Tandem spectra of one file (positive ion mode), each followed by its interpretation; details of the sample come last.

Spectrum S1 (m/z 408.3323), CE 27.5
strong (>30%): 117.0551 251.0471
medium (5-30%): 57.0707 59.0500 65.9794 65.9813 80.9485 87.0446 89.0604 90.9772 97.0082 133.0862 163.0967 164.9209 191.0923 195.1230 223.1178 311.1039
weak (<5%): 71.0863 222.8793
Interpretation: C21H46NO6+; most likely C21H42O6 as [M+NH4]+. No structure assigned. Likely class: Carboxylic acids and derivatives. The spectrum may be mixed. Retention 169 s.
Possible structures for C21H42O6 [M+NH4]+ (probability): methyl 2-[2-[2-(2-dodecoxyethoxy)ethoxy]ethoxy]acetate, CCCCCCCCCCCCOCCOCCOCCOCC(=O)OC, p=0.43 | none of these, p=0.57
Peaks: 223.1178 C9H19O6+ | 195.1230 C8H19O5+ | 191.0923 C8H15O5+ | 163.0967 C7H15O4+ | 117.0551 C5H9O3+ | 87.0446 C4H7O2+ | 71.0863 C5H11+ | 59.0500 C3H7O+ | 57.0707 C4H9+

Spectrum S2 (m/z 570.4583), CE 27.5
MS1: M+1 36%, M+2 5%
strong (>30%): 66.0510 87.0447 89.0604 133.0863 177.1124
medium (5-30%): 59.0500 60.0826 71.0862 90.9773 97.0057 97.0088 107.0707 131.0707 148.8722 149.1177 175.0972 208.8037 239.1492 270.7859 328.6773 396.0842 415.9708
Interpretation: C29H64NO9+; most likely C29H60O9 as [M+NH4]+. No structure assigned. Likely class: Organooxygen compounds. A better scan would help confirm this. Retention 177 s.
Possible structures for C29H60O9 [M+NH4]+ (probability): CCCCCCCCCCCCCOCCOCCOCCOCCOCCOCCOCCOCCO, p=0.43 | CC(C)CCCCCCCCCCOCCOCCOCCOCCOCCOCCOCCOCCO, p=0.06 | none of these, p=0.51
Peaks: 239.1492 C10H23O6+ | 177.1124 C8H17O4+ | 175.0972 C8H15O4+ | 149.1177 C7H17O3+ | 133.0863 C6H13O3+ | 131.0707 C6H11O3+ | 107.0707 C4H11O3+ | 89.0604 C4H9O2+ | 87.0447 C4H7O2+ | 71.0862 C5H11+ | 59.0500 C3H7O+

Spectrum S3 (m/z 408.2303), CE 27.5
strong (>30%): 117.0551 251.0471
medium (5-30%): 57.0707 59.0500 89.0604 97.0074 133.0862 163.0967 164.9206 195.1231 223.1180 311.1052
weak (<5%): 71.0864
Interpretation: Low-mass fragments fit 117.0551 C5H9O3+, 89.0604 C4H9O2+, 59.0500 C3H7O+, 57.0707 C4H9+. Commonly read as 89.0604 (polyethylene glycol unit), though other structures fit. No confident formula. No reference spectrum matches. The spectrum may be mixed. Retention 171 s.

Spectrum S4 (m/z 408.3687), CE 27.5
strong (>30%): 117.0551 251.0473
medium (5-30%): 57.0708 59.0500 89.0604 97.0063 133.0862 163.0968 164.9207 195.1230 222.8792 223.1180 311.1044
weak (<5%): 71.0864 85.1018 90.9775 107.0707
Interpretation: Low-mass fragments fit 117.0551 C5H9O3+, 89.0604 C4H9O2+, 59.0500 C3H7O+, 57.0708 C4H9+. No confident formula. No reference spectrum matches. The spectrum may be mixed. Retention 172 s.

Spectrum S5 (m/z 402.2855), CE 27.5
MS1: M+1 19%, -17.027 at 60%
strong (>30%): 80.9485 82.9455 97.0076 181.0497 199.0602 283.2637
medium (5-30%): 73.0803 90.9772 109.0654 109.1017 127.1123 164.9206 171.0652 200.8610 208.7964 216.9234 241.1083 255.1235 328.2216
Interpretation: Best ion formula, uncertain: C21H40NO6+. Retention 183 s.

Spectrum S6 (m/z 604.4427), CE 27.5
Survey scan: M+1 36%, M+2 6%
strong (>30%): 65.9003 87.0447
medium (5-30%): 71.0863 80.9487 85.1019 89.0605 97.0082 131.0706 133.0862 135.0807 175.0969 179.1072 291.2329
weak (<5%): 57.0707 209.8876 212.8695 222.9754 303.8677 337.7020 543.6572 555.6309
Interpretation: Tentatively CCCCCCCCCc1ccc(OCCOCCOCCOCCOCCOCCOCCOCCOC)cc1 (C32H58O9, [M+NH4]+). Retention 183 s.
Possible structures for C32H58O9 [M+NH4]+ (probability): CCCCCCCCCc1ccc(OCCOCCOCCOCCOCCOCCOCCOCCOC)cc1, p=0.50 | none of these, p=0.50
Peaks: 291.2329 C19H31O2+ | 179.1072 C11H15O2+ | 175.0969 C8H15O4+ | 135.0807 C9H11O+ | 131.0706 C6H11O3+ | 87.0447 C4H7O2+ | 85.1019 C6H13+ | 71.0863 C5H11+ | 57.0707 C4H9+

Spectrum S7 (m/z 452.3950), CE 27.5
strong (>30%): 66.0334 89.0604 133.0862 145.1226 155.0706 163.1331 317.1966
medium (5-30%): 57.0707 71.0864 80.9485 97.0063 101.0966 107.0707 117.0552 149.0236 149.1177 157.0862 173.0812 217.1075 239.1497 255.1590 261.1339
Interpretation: Best ion formula, uncertain: C24H54NO6+. The spectrum may be mixed. Retention 175 s.
Peaks: 239.1497 C10H23O6+ | 173.0812 C8H13O4+ | 163.1331 C8H19O3+ | 157.0862 C8H13O3+ | 155.0706 C8H11O3+ | 149.1177 C7H17O3+ | 145.1226 C8H17O2+ | 117.0552 C5H9O3+ | 107.0707 C4H11O3+ | 101.0966 C6H13O+ | 71.0864 C5H11+ | 57.0707 C4H9+

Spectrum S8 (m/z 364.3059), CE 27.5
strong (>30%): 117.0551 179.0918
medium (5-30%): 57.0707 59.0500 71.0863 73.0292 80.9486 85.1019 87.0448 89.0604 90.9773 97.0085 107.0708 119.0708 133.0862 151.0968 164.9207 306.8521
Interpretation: Tentatively methyl 2-[2-(2-dodecoxyethoxy)ethoxy]acetate, CCCCCCCCCCCCOCCOCCOCC(=O)OC or a related isomer (C19H38O5, [M+NH4]+). The spectrum may be mixed. Retention 178 s.
Possible structures for C19H38O5 [M+NH4]+ (probability): methyl 2-[2-(2-dodecoxyethoxy)ethoxy]acetate, CCCCCCCCCCCCOCCOCCOCC(=O)OC, p=0.53 | none of these, p=0.47
Peaks: 179.0918 C7H15O5+ | 151.0968 C6H15O4+ | 119.0708 C5H11O3+ | 117.0551 C5H9O3+ | 107.0708 C4H11O3+ | 87.0448 C4H7O2+ | 85.1019 C6H13+ | 73.0292 C3H5O2+ | 71.0863 C5H11+ | 59.0500 C3H7O+ | 57.0707 C4H9+

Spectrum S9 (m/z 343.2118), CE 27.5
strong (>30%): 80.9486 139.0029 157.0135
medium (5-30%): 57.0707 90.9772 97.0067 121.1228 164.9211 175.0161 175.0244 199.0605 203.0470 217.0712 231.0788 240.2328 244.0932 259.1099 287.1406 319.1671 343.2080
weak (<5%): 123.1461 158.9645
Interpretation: C18H31O6+; most likely C18H30O6 as [M+H]+. No structure assigned. Some main peaks are unassigned, so the spectrum may be mixed. The spectrum may be mixed. Retention 175 s.

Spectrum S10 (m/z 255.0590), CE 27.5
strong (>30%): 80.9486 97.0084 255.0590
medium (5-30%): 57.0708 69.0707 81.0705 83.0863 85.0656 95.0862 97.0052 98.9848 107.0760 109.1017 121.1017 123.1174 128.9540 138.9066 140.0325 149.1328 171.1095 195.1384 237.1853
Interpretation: No confident formula. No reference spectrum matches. The spectrum may be mixed. Retention 164 s.

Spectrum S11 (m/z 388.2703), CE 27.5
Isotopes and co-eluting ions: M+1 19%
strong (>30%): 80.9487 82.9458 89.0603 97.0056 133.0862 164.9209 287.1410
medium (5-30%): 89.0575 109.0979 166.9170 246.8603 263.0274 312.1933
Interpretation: Best ion formula, uncertain: C20H38NO6+. This spectrum alone may not be enough to confirm it. Some main peaks are unassigned, so the spectrum may be mixed. Retention 174 s.

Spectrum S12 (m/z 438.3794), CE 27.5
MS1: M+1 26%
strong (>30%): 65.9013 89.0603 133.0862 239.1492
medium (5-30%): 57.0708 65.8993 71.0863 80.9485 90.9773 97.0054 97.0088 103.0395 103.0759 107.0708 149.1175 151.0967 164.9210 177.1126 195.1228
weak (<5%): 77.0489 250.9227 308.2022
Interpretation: C23H52NO6+; most likely C23H48O6 as [M+NH4]+. No structure assigned. Likely class: Organooxygen compounds. Retention 171 s.
Possible structures for C23H48O6 [M+NH4]+ (probability): 2-[2-[2-[2-(2-tridecoxyethoxy)ethoxy]ethoxy]ethoxy]ethanol, CCCCCCCCCCCCCOCCOCCOCCOCCOCCO, p=0.30 | CCCCCCCCCCCC(C)OCCOCCOCCOCCOCCO (in silico), p=0.07 | none of these, p=0.63
Peaks: 239.1492 C10H23O6+ | 195.1228 C8H19O5+ | 151.0967 C6H15O4+ | 149.1175 C7H17O3+ | 107.0708 C4H11O3+ | 103.0759 C5H11O2+ | 103.0395 C4H7O3+ | 71.0863 C5H11+ | 57.0708 C4H9+

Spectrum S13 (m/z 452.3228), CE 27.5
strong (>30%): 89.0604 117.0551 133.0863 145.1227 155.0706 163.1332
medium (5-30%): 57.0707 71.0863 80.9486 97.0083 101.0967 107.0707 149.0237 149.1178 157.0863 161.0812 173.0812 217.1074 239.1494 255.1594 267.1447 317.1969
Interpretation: Tentatively Bis[2-(2-butoxyethoxy)ethyl] hexandioate, CCCCOCCOCCOC(=O)CCCCC(=O)OCCOCCOCCCC (C22H42O8, [M+NH4]+). The spectrum may be mixed. Retention 163 s.
Possible structures for C22H42O8 [M+NH4]+ (probability): Bis[2-(2-butoxyethoxy)ethyl] hexandioate, CCCCOCCOCCOC(=O)CCCCC(=O)OCCOCCOCCCC, p=0.69 | none of these, p=0.31
Peaks: 267.1447 C11H23O7+ | 239.1494 C10H23O6+ | 217.1074 C10H17O5+ | 173.0812 C8H13O4+ | 163.1332 C8H19O3+ | 161.0812 C7H13O4+ | 157.0863 C8H13O3+ | 155.0706 C8H11O3+ | 149.1178 C7H17O3+ | 149.0237 C8H5O3+ | 145.1227 C8H17O2+ | 133.0863 C6H13O3+ | 117.0551 C5H9O3+ | 107.0707 C4H11O3+ | 101.0967 C6H13O+ | 89.0604 C4H9O2+ | 71.0863 C5H11+ | 57.0707 C4H9+

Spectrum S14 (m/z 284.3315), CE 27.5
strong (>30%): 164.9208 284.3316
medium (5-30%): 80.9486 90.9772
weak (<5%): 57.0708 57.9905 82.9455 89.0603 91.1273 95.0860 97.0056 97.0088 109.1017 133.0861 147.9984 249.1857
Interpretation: Low-mass fragments fit 57.0708 C4H9+. No confident formula. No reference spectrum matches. The spectrum may be mixed. Retention 172 s.

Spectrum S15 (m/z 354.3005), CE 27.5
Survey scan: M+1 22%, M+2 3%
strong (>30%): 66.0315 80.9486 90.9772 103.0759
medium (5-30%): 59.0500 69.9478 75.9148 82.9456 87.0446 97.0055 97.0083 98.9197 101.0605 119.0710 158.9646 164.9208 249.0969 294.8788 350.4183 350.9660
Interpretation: Best ion formula, uncertain: C21H40NO3+. A better scan would help confirm this. Retention 163 s.

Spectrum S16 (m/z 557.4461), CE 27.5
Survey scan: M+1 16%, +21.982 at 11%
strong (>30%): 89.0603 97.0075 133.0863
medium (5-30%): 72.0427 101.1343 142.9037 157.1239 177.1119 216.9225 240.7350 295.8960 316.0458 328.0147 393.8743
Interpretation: Composition C28H62NO9+; not identified further. The selected precursor is its M+1 isotope peak. Retention 175 s.

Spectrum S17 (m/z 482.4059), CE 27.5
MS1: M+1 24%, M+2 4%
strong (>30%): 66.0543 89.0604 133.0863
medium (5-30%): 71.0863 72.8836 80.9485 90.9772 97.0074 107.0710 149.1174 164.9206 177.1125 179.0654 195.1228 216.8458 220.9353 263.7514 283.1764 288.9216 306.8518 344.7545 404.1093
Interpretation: C25H56NO7+; most likely C25H52O7 as [M+NH4]+. No structure assigned. Likely class: Organooxygen compounds. Retention 171 s.
Possible structures for C25H52O7 [M+NH4]+ (probability): CCCCCCCCCCCCCOCCOCCOCCOCCOCCOCCO, p=0.27 | CCCCCCCCCCCC(C)OCCOCCOCCOCCOCCOCCO (in silico), p=0.08 | none of these, p=0.65
Peaks: 283.1764 C12H27O7+ | 195.1228 C8H19O5+ | 149.1174 C7H17O3+ | 107.0710 C4H11O3+ | 71.0863 C5H11+

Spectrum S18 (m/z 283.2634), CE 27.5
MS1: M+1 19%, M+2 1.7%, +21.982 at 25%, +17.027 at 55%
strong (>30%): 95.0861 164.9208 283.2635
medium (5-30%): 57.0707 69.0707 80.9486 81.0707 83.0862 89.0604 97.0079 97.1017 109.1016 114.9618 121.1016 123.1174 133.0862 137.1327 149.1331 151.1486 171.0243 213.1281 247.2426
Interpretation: C18H35O2+; most likely C18H34O2 as [M+H]+. No structure assigned. Retention 164 s.
Peaks: 283.2635 C18H35O2+ (precursor) | 247.2426 C18H31+ | 151.1486 C11H19+ | 149.1331 C11H17+ | 137.1327 C10H17+ | 123.1174 C9H15+ | 121.1016 C9H13+ | 109.1016 C8H13+ | 97.1017 C7H13+ | 95.0861 C7H11+ | 83.0862 C6H11+ | 81.0707 C6H9+ | 69.0707 C5H9+ | 57.0707 C4H9+

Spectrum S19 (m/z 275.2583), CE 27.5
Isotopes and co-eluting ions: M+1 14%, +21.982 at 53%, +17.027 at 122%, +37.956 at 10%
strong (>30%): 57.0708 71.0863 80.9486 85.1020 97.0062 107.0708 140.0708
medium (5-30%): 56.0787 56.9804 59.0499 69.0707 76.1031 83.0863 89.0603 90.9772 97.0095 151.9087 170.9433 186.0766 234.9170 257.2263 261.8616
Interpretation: Composition C16H35O3+; not identified further. Likely class: Organooxygen compounds. Retention 167 s.
Peaks: 107.0708 C4H11O3+ | 85.1020 C6H13+ | 83.0863 C6H11+ | 71.0863 C5H11+ | 69.0707 C5H9+ | 59.0499 C3H7O+ | 57.0708 C4H9+

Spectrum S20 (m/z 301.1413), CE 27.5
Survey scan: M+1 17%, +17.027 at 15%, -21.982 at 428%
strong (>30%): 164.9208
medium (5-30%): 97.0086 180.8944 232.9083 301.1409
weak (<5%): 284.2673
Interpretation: Composition C16H22NaO4+; not identified further. Another ion of the same compound would help confirm this. Some main peaks are unassigned, so the spectrum may be mixed. Retention 177 s.

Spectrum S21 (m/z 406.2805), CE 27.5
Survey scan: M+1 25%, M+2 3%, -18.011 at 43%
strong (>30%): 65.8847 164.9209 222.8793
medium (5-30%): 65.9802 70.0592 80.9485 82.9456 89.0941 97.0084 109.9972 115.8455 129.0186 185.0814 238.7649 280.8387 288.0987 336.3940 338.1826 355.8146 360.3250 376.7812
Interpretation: Best ion formula, uncertain: C20H40NO7+. This spectrum alone may not be enough to confirm it. Some main peaks are unassigned, so the spectrum may be mixed. Retention 179 s.

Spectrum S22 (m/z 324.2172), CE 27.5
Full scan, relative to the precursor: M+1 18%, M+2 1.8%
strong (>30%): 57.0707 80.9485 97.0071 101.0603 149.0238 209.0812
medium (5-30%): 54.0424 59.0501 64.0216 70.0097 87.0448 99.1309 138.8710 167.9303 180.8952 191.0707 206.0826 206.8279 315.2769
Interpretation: C18H30NO4+; most likely C18H26O4 as [M+NH4]+. No structure assigned. Likely class: Benzene and substituted derivatives. Retention 163 s.
Peaks: 209.0812 C11H13O4+ | 149.0238 C8H5O3+ | 101.0603 C5H9O2+ | 87.0448 C4H7O2+ | 59.0501 C3H7O+ | 57.0707 C4H9+

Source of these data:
Organism or sample type: Homo sapiens
Instrument: Thermo Q Exactive Orbitrap
Method: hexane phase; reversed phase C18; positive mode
Time: day 12
Strain: TERT-hWA
Extract: hexane phase
Material: Adipocyte spheroids
Treatment: adipogenic differentiation cocktail
Title: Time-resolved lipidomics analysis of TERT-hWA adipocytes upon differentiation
